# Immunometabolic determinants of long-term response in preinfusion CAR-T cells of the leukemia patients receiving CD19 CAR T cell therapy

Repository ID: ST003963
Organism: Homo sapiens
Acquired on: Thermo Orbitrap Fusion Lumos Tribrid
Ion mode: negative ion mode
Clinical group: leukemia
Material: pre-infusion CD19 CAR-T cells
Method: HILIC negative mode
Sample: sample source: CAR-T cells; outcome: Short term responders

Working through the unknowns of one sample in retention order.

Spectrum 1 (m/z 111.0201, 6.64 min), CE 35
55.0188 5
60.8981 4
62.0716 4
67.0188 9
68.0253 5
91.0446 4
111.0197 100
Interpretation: The ion is C4H3N2O2-.

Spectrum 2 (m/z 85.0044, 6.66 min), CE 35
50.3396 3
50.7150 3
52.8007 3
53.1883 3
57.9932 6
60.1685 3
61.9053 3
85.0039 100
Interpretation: Likely formula C2H2N2O2 ([M-H]-, ion C2HN2O2-).

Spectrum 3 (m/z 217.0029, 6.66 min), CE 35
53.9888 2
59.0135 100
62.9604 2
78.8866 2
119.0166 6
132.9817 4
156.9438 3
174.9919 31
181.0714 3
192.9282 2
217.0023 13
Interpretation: Mass differences fit C2H2O to 174.9919. Small ions: 59.0135 C2H3O2-. The spectrum may be mixed.

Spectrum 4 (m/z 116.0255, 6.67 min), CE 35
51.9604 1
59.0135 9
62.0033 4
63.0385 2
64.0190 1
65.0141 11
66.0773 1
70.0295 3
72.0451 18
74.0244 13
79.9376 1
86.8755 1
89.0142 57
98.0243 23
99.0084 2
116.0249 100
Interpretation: Likely formula C6H3N3 ([M-H]-, ion C6H2N3-). The spectrum may be mixed.

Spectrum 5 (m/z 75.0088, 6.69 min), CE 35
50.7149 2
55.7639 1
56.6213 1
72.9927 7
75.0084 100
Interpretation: The ion is C2H3O3-. This scan alone may not settle the call.

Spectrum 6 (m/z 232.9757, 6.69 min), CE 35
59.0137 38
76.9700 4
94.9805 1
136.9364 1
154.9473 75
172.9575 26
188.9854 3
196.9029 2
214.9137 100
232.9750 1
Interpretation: Likely inorganic or metal-containing ion. This scan alone may not settle the call. Confidence 0.78. The spectrum may be mixed.

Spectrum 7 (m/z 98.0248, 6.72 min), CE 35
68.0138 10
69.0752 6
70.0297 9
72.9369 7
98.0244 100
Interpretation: Likely formula C4H5NO2 ([M-H]-, ion C4H4NO2-). Confidence 0.82.
Peak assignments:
98.0244 C4H4NO2- (precursor)
70.0297 C3H4NO-
68.0138 C3H2NO-

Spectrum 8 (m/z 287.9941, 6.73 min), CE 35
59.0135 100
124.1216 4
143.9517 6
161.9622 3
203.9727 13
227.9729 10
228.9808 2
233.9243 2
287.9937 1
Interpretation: Small ions: 59.0135 C2H3O2-. Ranked ion formulas (unconfirmed): C8H8N3O5P2- (score 0.19, explains 87%).

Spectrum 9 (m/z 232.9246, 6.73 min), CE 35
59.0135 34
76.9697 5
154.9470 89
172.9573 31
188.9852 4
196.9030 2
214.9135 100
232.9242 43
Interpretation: Likely inorganic or metal-containing ion. Confidence 0.80.

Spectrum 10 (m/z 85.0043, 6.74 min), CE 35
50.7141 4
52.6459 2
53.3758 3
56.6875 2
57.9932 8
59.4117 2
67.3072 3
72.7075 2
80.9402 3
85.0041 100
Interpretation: Likely formula C2H2N2O2 ([M-H]-, ion C2HN2O2-).

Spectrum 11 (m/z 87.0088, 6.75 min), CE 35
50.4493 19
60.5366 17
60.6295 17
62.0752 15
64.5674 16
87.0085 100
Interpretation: The ion is C3H3O3-. This scan alone may not settle the call.

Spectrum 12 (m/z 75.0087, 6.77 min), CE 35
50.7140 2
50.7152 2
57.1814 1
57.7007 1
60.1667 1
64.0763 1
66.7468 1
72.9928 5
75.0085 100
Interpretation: The ion is C2H3O3-. This scan alone may not settle the call.

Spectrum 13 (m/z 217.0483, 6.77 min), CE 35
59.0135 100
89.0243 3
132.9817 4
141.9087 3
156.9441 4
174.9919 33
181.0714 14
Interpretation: Likely Mannitol, OCC(O)C(O)C(O)C(O)CO or a close isomer (C6H14O6, [M+Cl]-). Confidence 0.78.
Chance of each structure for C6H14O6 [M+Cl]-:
0.78 Mannitol, OCC(O)C(O)C(O)C(O)CO
0.04 2-(hydroxymethyl)pentane-1,2,3,4,5-pentol, OCC(O)C(O)C(O)(CO)CO
0.18 other
Peak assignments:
181.0714 C6H13O6-
59.0135 C2H3O2-

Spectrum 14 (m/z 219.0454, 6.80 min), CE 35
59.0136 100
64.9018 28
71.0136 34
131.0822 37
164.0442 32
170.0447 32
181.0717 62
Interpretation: Likely Mannitol, OCC(O)C(O)C(O)C(O)CO or a close isomer (C6H14O6, [M+Cl]-). The selected precursor is its M+2 isotope peak. Confidence 0.73.

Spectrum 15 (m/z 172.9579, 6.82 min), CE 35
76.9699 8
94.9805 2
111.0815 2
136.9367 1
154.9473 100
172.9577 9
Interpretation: Mass differences fit H2O to 154.9473. Ranked ion formulas (unconfirmed): C5H2ClN2OS- (score 0.40, explains 60%).

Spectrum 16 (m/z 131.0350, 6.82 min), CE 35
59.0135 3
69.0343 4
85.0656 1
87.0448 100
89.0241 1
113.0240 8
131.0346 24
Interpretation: Tentatively Glutaric acid, O=C(O)CCCC(=O)O (C5H8O4, [M-H]-). Confidence 0.65.
Chance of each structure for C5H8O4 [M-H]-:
0.65 Glutaric acid, O=C(O)CCCC(=O)O
0.04 Methylsuccinic acid, CC(CC(=O)O)C(=O)O
0.03 2-hydroxy-2-methyl-3-oxobutanoic acid, CC(=O)C(C)(O)C(=O)O
0.28 other
Peak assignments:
131.0346 C5H7O4- (precursor)
113.0240 C5H5O3-
87.0448 C4H7O2-
69.0343 C4H5O-
